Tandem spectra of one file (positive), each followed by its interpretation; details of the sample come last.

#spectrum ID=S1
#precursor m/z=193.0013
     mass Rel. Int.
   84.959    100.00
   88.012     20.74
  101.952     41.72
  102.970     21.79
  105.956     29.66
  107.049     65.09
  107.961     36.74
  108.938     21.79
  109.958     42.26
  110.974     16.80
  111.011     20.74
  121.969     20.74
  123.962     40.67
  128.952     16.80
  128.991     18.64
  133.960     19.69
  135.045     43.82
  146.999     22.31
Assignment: Likely inorganic or metal-containing ion. Confidence 0.65. Observed at 0.9 min.

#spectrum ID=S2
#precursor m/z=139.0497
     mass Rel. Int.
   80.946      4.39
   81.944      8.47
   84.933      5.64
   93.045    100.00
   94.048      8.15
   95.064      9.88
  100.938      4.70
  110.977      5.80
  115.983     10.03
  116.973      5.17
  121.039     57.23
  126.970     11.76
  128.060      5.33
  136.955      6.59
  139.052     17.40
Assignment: Neutral losses: H2O to 121.039, CH2O2 to 93.045. Small ions: 93.045 C5H5N2+. Formula: undetermined. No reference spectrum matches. Observed at 0.9 min.

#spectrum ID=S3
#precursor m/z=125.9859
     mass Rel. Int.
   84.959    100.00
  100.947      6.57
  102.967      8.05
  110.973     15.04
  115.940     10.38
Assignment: Likely inorganic or metal-containing ion. Confidence 0.80. Observed at 0.9 min.

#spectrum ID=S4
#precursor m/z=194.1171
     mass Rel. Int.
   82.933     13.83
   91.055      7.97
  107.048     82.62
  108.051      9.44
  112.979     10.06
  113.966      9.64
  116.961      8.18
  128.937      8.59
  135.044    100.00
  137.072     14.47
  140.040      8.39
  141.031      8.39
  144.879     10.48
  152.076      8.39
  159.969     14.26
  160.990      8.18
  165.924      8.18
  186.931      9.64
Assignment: Ion formula C11H16NO2+; adduct and structure open. Much of the strong signal is not assigned to this ion. Observed at 1.0 min.

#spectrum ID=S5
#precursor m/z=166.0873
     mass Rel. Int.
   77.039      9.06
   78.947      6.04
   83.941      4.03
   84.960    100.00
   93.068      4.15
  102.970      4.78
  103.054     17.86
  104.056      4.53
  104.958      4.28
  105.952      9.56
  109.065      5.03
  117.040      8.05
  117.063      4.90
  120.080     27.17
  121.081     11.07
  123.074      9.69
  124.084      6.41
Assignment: Ion formula probably C9H12NO2+. A better scan would help confirm this. Much of the strong signal is not assigned to this ion. Observed at 1.0 min.

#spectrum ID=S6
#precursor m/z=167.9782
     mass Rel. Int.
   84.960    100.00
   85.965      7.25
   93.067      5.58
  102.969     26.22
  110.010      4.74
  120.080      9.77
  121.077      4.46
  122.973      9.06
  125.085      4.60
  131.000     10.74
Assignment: Likely inorganic or metal-containing ion. Confidence 0.80. Observed at 1.4 min.

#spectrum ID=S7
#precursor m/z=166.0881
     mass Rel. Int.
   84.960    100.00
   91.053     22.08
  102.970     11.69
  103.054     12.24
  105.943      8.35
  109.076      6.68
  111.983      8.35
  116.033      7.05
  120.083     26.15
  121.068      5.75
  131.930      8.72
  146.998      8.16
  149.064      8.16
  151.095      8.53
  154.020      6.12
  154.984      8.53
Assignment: Neutral losses: CH2O2 to 120.083. Formula: undetermined. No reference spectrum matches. Observed at 1.8 min.

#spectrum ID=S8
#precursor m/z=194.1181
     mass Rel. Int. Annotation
   84.959      4.44
  107.048     49.88
  108.055     14.36
  110.941      4.56
  118.941      4.21
  123.067      4.10
  124.041      4.33
  126.032      5.47
  131.952      4.10
  135.045    100.00 C8H7O2+ loss of C3H9N
  137.023      5.01
  139.124      4.44
  141.137      4.10
  154.078      4.56
  164.986      5.58
  188.923      4.44
  194.115     13.10 C11H16NO2+ (precursor)
Assignment: Ion formula C11H16NO2+; adduct and structure open. A better scan would help confirm this. Confidence 0.97. Observed at 2.2 min.

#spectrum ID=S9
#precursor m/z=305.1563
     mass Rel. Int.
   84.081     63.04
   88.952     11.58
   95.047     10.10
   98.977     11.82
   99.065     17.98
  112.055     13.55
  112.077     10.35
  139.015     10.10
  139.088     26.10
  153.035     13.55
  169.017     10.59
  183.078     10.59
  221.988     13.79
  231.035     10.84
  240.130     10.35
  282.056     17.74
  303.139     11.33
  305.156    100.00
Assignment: Small ions: 84.081 C5H10N+. Possible markers: 84.081 (lysine or pipecolate immonium). Formula: undetermined. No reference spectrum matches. Observed at 2.4 min.

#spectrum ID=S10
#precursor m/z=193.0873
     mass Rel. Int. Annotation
   84.957      7.30
   90.947      6.90
  102.947      6.12
  107.048     45.36 C7H7O+ loss of C4H6O2
  110.069      6.51
  116.967      6.12
  120.078      9.66
  133.994      9.08
  135.043    100.00 C8H7O2+ loss of C3H6O
  136.047      8.68
  138.029      9.27
  139.980      7.69
  155.933     10.06
  161.957     10.65
  171.101      9.86
  173.104      6.71
Assignment: Ion C11H13O3+, likely [M+H]+ of C11H12O3; structure open. A better scan would help confirm this. Confidence 0.79. Observed at 2.4 min.
Structure candidates for C11H12O3 [M+H]+, most likely first: Piperonyl acetone, CC(=O)CCc1ccc2c(c1)OCO2 0.21 | 2,2-dimethyl-4H-1,3-benzodioxine-6-carbaldehyde, CC1(C)OCc2cc(C=O)ccc2O1 0.07 | something else 0.72

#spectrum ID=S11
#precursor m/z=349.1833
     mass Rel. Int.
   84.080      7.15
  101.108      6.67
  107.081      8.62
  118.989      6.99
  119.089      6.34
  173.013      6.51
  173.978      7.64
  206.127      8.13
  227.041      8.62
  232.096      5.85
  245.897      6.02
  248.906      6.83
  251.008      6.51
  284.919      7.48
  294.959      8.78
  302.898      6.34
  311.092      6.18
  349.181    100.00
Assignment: Ion formula probably C18H23F2N4O+. A better scan would help confirm this. Observed at 2.4 min.

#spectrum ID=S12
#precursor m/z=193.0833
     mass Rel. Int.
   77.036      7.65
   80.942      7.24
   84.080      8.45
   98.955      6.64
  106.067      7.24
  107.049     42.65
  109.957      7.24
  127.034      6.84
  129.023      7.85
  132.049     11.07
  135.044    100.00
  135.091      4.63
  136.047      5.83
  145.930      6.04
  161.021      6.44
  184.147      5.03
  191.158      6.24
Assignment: Ion formula probably C9H14NaO3+. A better scan would help confirm this. Observed at 2.4 min.

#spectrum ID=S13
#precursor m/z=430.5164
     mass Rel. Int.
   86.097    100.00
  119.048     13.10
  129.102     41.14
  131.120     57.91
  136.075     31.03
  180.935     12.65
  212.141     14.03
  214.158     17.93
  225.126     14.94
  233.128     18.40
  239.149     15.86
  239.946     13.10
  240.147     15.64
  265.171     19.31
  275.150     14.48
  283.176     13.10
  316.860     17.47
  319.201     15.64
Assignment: Small ions: 86.097 C5H12N+. Possible markers: 86.097 (leucine or isoleucine immonium). Formula: undetermined. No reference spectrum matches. Observed at 2.5 min.

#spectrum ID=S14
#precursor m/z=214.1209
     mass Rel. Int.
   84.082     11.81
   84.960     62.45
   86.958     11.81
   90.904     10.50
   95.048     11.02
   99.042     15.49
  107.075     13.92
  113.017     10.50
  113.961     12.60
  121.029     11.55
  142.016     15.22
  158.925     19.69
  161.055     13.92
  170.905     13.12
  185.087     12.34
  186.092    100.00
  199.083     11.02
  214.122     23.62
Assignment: Formula: undetermined. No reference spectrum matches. Observed at 2.9 min.

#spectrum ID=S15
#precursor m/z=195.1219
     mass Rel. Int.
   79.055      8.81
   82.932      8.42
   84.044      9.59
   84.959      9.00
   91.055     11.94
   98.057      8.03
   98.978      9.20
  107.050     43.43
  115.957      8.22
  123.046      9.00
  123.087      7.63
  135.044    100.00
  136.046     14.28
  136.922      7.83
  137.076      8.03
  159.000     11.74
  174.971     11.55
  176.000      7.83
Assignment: Ion formula probably C11H16NO2+. What was isolated is the M+1 isotope of that ion. Confidence 0.69. Observed at 3.0 min.

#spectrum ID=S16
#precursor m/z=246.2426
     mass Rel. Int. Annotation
   84.960      3.13
   85.100      1.74  C6H13+
   88.075     16.60 C4H10NO+
  102.093      8.26
  106.086     16.13 C4H12NO2+
  107.087      1.20
  116.104      1.48
  120.078      1.20
  155.088      1.29
  172.110      1.12
  173.001      1.12
  176.039      1.12
  184.208      4.20
  193.038      1.18
  202.216      3.33 C12H28NO+ loss of C2H4O
  228.233     18.44 C14H30NO+ loss of H2O
  229.232      5.35
  246.242    100.00 C14H32NO2+ (precursor)
Assignment: Ion C14H32NO2+, likely [M+H]+ of C14H31NO2; structure open. A better scan would help confirm this. Confidence 0.84. Observed at 3.6 min.
Structure candidates, most likely first: 2-[decyl(2-hydroxyethyl)amino]ethanol, CCCCCCCCCCN(CCO)CCO as [M+H]+ 0.34 | Myristic acid, CCCCCCCCCCCCCC(=O)O as [M+NH4]+ 0.09 | something else 0.57

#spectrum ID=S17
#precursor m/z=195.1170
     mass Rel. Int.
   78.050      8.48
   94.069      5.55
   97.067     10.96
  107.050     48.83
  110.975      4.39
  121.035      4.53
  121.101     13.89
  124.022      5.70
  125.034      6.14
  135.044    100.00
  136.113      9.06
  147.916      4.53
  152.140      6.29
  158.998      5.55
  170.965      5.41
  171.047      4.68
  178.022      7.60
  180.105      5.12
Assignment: Formula: undetermined. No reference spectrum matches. Observed at 3.6 min.

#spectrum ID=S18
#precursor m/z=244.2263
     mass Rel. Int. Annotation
   84.958      4.59
   85.100      5.29
   86.060     27.17 C4H8NO+
   88.076     13.06 C4H10NO+
   95.085      4.59  C7H11+
  100.074     12.83
  102.971      4.94
  111.087      5.76
  123.996      4.94
  132.963      5.65
  146.019      5.18
  163.106      6.23
  170.957      4.71
  196.015      4.94
  226.217    100.00 C14H28NO+ loss of H2O
  227.221      8.36
  242.017      7.76
  244.224     31.30
Assignment: Ion C14H30NO2+, likely [M+H]+ of C14H29NO2; structure open. Confidence 0.80. Observed at 3.7 min.
Structure candidates for C14H29NO2 [M+H]+, most likely first: CCCCCCC(O)CCCN1CCOCC1 (in silico) 0.08 | 3-dehydrotetradecasphinganine, CCCCCCCCCCCC(=O)C(N)CO 0.04 | something else 0.88

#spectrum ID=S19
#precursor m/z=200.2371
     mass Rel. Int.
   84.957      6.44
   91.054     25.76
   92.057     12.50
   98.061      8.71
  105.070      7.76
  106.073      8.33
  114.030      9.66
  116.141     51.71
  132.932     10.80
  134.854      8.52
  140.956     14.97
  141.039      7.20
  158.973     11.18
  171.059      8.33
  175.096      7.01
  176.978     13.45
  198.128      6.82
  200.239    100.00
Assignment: Formula: undetermined. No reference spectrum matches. Observed at 3.8 min.

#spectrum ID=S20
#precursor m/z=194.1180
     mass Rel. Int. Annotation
   77.039     11.41   C6H5+
   85.063      8.96
   97.988      6.72
   99.046      8.55
  107.050     83.11 C7H7O+ loss of C4H9NO
  108.051      7.13
  110.953      7.13
  128.063      9.17
  132.924      6.93
  134.924     11.81
  135.045    100.00 C8H7O2+ loss of C3H9N
  135.085      8.55
  136.113      7.94
  137.058     11.81
  151.964     10.59
  164.941      8.15
  172.915      7.33
  176.089      8.35
Assignment: Ion formula C11H16NO2+; adduct and structure open. A better scan would help confirm this. Confidence 0.98. Observed at 4.3 min.

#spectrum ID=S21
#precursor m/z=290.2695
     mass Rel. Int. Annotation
   84.048      4.83
   85.098      4.47
   88.075     30.69 C4H10NO+
   89.081      7.49
  118.088     15.70
  125.847      4.47
  171.987      6.52
  188.932      4.47
  210.922      4.83
  211.035      4.47
  217.089      5.07
  219.903      4.83
  221.983      5.44
  242.248    100.00 C15H32NO+ loss of CH4O2
  243.253     16.78
  248.950      4.83
  272.259      9.06 C16H34NO2+ loss of H2O
  290.266     42.04 C16H36NO3+ (precursor)
Assignment: Ion formula C16H36NO3+; adduct and structure open. A better scan would help confirm this. Confidence 0.94. Observed at 4.4 min.

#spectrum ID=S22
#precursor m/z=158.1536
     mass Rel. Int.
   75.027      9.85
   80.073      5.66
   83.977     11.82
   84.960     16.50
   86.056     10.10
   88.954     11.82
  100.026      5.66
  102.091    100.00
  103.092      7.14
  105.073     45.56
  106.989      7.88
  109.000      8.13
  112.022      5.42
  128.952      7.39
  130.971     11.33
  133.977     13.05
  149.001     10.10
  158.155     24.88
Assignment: Ion formula probably C9H20NO+. Much of the strong signal is not assigned to this ion. Observed at 4.4 min.

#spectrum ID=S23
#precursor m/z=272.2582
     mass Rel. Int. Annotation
   85.102      4.95
   86.059     20.86 C4H8NO+
   88.075     32.40 C4H10NO+
  100.074     22.34
  102.091      9.81 C5H12NO+
  106.087     27.12
  150.032      5.03
  193.974      4.29
  211.260      4.04
  212.235      9.23
  224.231      5.36
  228.225      5.44
  230.245      9.15
  254.247    100.00 C16H32NO+ loss of H2O
  255.249     19.46
  256.263     51.37
  257.264      9.48
  272.258     32.32 C16H34NO2+ (precursor)
Assignment: Ion C16H34NO2+, likely [M+H]+ of C16H33NO2; structure open. Confidence 0.80. Observed at 4.5 min.

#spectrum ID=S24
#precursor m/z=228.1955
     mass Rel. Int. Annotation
   81.069     82.47
   83.086     13.85  C6H11+
   84.960     19.14
   91.053     24.04   C7H7+
   93.067     20.97
   95.085    100.00  C7H11+
   96.090      9.57
  105.071     11.41   C8H9+
  107.086     17.52  C8H11+
  109.102     44.41  C8H13+
  114.053     10.39
  123.118      9.37  C9H15+
  137.094      9.57
  147.042      9.37
  154.163     11.20
  175.144     20.57
  210.185     14.87 C13H24NO+ loss of H2O
  212.254     10.59
Assignment: Ion formula C13H26NO2+; adduct and structure open. A better scan would help confirm this. Confidence 0.96. Observed at 4.5 min.

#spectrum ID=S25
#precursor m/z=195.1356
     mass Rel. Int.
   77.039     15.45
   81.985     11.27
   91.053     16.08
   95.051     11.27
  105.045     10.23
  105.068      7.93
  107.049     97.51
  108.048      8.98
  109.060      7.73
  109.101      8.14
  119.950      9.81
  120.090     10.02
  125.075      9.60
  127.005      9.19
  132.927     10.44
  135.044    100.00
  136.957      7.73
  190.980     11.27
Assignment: Small ions: 109.101 C8H13+. Formula: undetermined. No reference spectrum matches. Observed at 4.6 min.

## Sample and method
Acquired on: maXis
Method: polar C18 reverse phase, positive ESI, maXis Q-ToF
Run type: blank
Project: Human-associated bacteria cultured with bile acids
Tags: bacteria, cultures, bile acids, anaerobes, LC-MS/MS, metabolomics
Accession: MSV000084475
